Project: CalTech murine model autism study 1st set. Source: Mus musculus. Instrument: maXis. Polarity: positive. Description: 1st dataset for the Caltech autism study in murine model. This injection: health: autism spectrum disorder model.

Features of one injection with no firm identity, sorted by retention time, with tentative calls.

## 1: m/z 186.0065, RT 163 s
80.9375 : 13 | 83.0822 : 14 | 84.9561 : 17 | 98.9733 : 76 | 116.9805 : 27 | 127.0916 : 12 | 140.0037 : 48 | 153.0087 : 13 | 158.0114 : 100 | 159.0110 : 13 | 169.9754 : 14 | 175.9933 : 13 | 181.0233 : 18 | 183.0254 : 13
Reads as calcium adduct ion (CaC6H7N2ONa+). A better scan would help confirm this. (p = 0.89)

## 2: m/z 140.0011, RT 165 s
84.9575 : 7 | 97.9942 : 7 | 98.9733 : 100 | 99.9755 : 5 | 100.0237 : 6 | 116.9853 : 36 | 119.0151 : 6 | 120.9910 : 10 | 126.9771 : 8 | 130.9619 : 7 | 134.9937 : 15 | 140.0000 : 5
Reads as inorganic or metal-containing ion. (p = 0.80)

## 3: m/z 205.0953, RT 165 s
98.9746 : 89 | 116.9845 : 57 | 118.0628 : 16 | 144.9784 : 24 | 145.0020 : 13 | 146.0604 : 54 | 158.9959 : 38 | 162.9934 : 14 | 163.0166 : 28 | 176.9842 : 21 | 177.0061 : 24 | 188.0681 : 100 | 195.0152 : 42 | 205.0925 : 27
Ion formula C11H13N2O2+; adduct and structure open. A better scan would help confirm this. Some main peaks are unassigned, so the spectrum may be mixed.

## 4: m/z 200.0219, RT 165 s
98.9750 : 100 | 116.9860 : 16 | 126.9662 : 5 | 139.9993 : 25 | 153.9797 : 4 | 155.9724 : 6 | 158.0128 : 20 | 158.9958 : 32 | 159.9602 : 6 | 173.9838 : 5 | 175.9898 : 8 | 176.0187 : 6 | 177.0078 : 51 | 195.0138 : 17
Reads as calcium adduct ion (CaC6H10NO4+). (p = 0.97)

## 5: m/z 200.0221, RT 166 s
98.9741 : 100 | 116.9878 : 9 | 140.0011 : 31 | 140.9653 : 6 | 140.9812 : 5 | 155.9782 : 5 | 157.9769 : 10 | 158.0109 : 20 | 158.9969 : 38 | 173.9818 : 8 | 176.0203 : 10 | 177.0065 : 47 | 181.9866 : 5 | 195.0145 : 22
Reads as calcium adduct ion (CaC6H10NO4+). (p = 0.97)

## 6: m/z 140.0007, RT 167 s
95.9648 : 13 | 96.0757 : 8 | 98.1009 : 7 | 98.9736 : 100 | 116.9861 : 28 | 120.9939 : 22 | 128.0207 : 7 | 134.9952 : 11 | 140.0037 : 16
Reads as inorganic or metal-containing ion. (p = 0.80)

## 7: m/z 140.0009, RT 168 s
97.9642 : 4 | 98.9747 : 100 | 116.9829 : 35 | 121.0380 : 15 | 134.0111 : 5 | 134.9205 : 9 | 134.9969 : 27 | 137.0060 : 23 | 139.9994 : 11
Reads as inorganic or metal-containing ion. (p = 0.80)

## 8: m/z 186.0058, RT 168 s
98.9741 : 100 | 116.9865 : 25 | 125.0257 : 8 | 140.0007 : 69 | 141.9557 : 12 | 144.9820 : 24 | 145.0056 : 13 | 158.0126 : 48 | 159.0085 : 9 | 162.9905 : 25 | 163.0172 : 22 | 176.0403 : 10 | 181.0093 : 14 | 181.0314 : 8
Reads as calcium adduct ion (CaC6H7N2ONa+). (p = 0.91)

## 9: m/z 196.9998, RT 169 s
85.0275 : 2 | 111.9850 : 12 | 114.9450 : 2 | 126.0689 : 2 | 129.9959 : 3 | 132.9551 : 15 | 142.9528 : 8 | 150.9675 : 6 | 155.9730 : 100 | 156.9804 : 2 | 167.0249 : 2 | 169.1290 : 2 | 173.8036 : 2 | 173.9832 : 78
Reads as inorganic or metal-containing ion. (p = 0.80)

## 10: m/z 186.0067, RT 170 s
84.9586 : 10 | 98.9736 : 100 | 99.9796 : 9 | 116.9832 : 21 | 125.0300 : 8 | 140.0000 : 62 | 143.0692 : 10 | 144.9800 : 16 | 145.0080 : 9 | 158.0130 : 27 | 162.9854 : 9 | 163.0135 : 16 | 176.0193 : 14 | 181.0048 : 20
Reads as calcium adduct ion (CaC6H7N2ONa+). (p = 0.91)

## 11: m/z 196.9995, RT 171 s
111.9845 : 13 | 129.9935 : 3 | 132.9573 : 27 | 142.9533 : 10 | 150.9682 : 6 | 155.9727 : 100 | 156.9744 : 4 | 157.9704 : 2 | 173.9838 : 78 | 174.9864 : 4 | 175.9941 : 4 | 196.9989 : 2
Reads as inorganic or metal-containing ion. (p = 0.80)

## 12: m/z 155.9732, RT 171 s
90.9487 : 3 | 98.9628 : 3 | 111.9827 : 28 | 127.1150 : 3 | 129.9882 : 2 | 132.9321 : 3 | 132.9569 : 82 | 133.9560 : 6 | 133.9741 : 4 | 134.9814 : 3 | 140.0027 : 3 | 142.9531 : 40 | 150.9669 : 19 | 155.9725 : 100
Reads as inorganic or metal-containing ion. (p = 0.80)

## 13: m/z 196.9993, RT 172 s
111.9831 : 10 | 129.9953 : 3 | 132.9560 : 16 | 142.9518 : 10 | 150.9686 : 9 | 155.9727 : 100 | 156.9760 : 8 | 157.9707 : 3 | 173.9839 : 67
Reads as inorganic or metal-containing ion. (p = 0.80)

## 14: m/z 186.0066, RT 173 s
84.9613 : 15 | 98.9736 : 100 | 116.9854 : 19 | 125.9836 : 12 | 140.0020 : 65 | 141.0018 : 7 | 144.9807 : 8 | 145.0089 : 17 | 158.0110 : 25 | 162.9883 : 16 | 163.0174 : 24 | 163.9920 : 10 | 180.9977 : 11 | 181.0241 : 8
Reads as calcium adduct ion (CaC6H7N2ONa+). (p = 0.91)

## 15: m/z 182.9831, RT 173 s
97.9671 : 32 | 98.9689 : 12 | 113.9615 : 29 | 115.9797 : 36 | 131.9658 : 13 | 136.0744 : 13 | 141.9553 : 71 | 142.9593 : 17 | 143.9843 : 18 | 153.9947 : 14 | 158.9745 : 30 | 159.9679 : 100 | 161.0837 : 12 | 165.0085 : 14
Reads as inorganic or metal-containing ion. A better scan would help confirm this. (p = 0.78)

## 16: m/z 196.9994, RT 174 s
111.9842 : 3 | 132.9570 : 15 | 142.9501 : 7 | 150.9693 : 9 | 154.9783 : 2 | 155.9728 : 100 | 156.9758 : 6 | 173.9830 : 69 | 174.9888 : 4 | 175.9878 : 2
Reads as inorganic or metal-containing ion. (p = 0.80)

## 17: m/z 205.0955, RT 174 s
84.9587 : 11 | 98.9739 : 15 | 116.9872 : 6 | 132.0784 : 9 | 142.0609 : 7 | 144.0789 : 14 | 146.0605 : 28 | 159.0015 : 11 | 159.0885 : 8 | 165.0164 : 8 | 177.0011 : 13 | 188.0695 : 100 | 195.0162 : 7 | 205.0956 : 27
Best ion formula, uncertain: C11H13N2O2+. (p = 0.86).
Possible structures for C11H12N2O2 [M+H]+ (probability): Tryptophan, NC(Cc1c[nH]c2ccccc12)C(=O)O, p=10%; something else, p=90%
Peaks: 205.0956 precursor; 188.0695 C11H10NO2+ (loss of NH3); 146.0605 C9H8NO+ (loss of C2H5NO)

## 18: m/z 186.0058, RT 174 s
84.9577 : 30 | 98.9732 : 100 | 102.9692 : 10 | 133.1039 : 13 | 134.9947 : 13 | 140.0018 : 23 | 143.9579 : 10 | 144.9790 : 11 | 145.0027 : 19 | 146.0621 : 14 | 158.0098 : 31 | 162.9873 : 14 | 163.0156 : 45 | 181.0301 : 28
Reads as calcium adduct ion (CaC6H7N2ONa+). A better scan would help confirm this. (p = 0.88)

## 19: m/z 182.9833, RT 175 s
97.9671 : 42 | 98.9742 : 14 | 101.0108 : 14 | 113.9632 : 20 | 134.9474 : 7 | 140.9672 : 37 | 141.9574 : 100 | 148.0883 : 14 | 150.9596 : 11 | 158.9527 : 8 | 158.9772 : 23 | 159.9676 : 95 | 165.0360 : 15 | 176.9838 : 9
Reads as inorganic or metal-containing ion. (p = 0.80)

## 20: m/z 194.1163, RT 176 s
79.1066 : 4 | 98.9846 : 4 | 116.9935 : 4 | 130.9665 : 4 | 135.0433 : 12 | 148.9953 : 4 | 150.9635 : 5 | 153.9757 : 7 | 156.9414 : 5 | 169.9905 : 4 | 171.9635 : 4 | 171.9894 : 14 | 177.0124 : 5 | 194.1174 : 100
Best ion formula, uncertain: C11H16NO2+. A better scan would help confirm this.

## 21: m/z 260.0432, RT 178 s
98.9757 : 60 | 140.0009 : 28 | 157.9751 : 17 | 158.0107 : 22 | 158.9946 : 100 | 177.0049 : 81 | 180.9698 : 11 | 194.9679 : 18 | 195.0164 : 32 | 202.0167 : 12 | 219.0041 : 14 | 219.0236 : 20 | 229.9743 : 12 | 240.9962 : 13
Reads as calcium adduct ion (CaC8H14NO6+). A better scan would help confirm this. (p = 0.80)

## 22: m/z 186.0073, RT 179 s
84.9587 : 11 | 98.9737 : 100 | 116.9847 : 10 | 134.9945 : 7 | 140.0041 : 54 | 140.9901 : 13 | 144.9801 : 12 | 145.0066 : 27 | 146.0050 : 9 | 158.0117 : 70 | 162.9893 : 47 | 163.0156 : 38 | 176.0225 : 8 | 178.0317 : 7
Reads as calcium adduct ion (CaC6H7N2ONa+). (p = 0.91)

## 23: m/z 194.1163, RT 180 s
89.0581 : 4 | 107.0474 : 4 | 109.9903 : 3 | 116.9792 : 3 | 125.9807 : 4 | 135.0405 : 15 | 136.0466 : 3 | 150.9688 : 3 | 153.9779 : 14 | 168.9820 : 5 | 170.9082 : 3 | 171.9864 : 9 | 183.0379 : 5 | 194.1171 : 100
Best ion formula, uncertain: C11H16NO2+. A better scan would help confirm this.

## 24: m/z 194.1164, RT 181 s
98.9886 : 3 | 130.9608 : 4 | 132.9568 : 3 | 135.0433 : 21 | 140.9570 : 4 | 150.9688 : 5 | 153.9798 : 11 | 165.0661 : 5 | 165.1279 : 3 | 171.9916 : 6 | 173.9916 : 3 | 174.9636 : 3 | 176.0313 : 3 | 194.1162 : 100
Best ion formula, uncertain: C11H16NO2+. A better scan would help confirm this.

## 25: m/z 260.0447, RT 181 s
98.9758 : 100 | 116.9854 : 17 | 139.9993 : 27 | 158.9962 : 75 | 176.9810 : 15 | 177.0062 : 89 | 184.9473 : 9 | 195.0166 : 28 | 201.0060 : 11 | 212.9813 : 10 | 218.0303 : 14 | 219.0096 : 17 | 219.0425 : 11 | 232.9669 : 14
Reads as calcium adduct ion (CaC8H14NO6+). (p = 0.95)

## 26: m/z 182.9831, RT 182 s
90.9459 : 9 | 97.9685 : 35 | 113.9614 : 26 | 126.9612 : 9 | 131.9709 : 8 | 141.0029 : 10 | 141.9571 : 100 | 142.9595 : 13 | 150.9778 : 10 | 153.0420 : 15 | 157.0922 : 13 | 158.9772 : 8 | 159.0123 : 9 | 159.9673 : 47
Reads as inorganic or metal-containing ion. (p = 0.80)

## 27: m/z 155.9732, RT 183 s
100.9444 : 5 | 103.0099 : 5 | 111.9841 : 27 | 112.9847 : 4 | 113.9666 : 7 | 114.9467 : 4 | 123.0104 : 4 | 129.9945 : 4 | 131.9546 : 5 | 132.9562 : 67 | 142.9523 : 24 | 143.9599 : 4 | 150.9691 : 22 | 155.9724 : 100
Reads as inorganic or metal-containing ion. (p = 0.80)

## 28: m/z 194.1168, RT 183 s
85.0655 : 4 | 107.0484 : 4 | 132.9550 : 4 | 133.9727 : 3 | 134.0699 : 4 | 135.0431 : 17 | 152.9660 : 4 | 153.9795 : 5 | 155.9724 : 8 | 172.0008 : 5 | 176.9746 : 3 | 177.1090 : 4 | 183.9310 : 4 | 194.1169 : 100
C11H16NO2+; most likely C11H15NO2 as [M+H]+. No structure assigned.

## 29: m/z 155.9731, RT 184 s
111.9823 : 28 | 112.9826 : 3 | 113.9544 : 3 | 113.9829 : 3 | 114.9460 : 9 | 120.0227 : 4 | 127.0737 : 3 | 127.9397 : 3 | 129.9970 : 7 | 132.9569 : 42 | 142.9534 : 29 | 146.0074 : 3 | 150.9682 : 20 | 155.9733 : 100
Reads as inorganic or metal-containing ion. (p = 0.80)
